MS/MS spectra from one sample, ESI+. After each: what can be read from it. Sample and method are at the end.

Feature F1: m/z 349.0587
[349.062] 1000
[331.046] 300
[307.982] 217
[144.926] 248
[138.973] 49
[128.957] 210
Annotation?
Likely inorganic or metal-containing ion. (p = 0.65). Retention time: 0.5 min.

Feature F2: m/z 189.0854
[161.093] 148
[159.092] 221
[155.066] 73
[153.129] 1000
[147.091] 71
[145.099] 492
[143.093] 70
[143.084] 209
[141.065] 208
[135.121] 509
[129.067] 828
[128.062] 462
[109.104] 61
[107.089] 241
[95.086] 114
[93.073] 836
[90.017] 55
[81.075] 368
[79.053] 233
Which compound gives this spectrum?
Low-mass fragments fit 141.065 C6H9N2O2+. No confident formula. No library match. Retention time: 0.5 min.

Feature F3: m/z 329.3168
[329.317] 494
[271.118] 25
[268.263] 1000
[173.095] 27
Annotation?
Tentative formulas, best first: C19H41N2O2+, score 0.10. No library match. Retention time: 1.4 min.

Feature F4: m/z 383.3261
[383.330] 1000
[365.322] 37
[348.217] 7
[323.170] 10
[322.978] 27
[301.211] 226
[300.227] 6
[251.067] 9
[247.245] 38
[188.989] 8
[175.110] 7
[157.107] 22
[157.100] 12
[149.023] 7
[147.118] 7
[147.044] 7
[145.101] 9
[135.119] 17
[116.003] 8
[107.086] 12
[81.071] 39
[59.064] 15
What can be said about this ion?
Low-mass fragments fit 107.086 C8H11+, 81.071 C6H9+. No confident formula. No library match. Retention time: 2.3 min.

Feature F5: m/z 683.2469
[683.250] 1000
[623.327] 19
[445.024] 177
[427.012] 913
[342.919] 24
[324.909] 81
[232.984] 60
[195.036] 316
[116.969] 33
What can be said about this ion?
Tentative formulas, best first: C23H49NaO19P+, score 0.32. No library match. Retention time: 2.3 min.

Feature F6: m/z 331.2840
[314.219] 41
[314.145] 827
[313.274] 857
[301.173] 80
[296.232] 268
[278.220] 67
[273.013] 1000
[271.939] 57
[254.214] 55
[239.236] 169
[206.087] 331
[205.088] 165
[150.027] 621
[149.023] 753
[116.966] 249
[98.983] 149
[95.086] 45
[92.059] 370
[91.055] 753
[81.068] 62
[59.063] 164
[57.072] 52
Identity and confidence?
Ion formula C19H39O4+; adduct and structure open. Retention time: 2.9 min.

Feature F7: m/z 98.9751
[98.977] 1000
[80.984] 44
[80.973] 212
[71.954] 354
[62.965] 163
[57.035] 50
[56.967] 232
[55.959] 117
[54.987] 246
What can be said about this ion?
Likely inorganic or metal-containing ion. (p = 0.80). Retention time: 3.2 min.

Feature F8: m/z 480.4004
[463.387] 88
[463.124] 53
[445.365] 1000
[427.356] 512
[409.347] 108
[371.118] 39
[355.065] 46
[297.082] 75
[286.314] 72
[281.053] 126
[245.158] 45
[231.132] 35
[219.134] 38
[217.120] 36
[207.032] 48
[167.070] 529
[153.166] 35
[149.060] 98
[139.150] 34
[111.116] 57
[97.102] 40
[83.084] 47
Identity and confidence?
Neutral losses: H2O + NH3 to 445.365. Low-mass fragments fit 111.116 C8H15+. No confident formula. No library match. Retention time: 3.8 min.

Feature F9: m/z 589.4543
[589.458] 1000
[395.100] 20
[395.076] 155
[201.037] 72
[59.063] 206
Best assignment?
Ion formula C35H61N2O5+; adduct and structure open. Another ion of the same compound would help confirm this. Retention time: 4.6 min.

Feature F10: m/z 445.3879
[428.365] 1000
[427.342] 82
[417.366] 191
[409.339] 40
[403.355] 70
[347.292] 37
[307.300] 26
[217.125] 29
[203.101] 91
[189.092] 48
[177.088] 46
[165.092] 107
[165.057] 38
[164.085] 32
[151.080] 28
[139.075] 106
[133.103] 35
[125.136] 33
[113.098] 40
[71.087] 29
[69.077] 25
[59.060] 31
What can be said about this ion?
Ion formula probably C27H49N4O+. (p = 0.50). Retention time: 5.4 min.
Peak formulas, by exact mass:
- 428.365 C27H46N3O+ (loss of NH3)

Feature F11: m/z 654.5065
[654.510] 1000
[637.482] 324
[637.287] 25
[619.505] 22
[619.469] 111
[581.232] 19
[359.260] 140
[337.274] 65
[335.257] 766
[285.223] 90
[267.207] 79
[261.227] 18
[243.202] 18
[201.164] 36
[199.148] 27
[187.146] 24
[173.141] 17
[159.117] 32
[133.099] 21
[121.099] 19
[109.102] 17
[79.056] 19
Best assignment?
C41H68NO5+; most likely C41H64O5 as [M+NH4]+. No structure assigned. (p = 0.91). Retention time: 6.5 min.
Peak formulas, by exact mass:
- 654.510 C41H68NO5+ precursor
- 637.482 C41H65O5+ (loss of NH3)
- 359.260 C23H35O3+
- 337.274 C21H37O3+
- 335.257 C21H35O3+
- 285.223 C20H29O+
- 201.164 C15H21+
- 159.117 C12H15+

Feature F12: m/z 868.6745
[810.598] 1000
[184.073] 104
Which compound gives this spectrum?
Tentatively the lipid PC 40:0 (C48H96NO8P, [M+Na]+). (p = 0.58). Retention time: 7.0 min.
Peak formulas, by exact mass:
- 810.598 C44H86NNaO8P+ (loss of C4H10)

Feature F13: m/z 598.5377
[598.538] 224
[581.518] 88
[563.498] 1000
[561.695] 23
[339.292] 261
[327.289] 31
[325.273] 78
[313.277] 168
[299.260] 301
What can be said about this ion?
Ion formula C36H72NO5+; adduct and structure open. Retention time: 7.8 min.

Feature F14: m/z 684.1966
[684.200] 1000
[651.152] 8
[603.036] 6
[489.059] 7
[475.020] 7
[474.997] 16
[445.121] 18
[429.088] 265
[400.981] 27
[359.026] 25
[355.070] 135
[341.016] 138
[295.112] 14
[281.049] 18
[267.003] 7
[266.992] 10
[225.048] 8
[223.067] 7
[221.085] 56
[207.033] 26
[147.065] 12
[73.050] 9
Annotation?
Likely siloxane background ion. (p = 0.95). Retention time: 8.2 min.

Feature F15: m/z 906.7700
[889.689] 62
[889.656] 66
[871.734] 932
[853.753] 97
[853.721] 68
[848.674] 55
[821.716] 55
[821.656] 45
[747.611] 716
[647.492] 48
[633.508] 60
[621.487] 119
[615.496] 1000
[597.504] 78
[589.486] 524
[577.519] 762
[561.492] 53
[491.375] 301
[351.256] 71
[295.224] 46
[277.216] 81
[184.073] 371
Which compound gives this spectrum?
Neutral losses: H2O + NH3 to 871.734. No confident formula. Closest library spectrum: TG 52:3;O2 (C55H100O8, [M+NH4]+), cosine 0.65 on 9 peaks; too weak to name it. Retention time: 8.9 min.

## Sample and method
Sample origin: Homo sapiens
Study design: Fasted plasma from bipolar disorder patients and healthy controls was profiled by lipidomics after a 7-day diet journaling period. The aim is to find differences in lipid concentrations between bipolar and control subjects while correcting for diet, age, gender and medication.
Clinical group: bipolar disorder (type I)
Material: fasted plasma
Method: positive mode QTOF
Project: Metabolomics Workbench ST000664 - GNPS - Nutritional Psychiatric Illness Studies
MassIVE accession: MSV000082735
